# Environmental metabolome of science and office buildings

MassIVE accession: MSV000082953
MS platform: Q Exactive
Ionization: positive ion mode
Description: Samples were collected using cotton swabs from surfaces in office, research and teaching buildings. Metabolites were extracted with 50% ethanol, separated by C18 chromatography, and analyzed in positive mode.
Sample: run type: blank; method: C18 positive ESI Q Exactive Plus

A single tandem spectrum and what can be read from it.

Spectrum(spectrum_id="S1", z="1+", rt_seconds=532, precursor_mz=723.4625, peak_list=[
    (81.070, 6, "C6H9+"),
    (95.086, 7, "C7H11+"),
    (97.101, 6, "C7H13+"),
    (109.102, 6, "C8H13+"),
    (125.096, 6),
    (211.093, 6, "C9H16NaO4+"),
    (227.128, 7, "C12H19O4+"),
    (505.351, 7),
    (677.459, 6, "C37H66NaO9+ (loss of CH2O2)"),
    (723.466, 100, "C38H68NaO11+ (precursor)")
])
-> Best ion formula, uncertain: C38H68NaO11+.
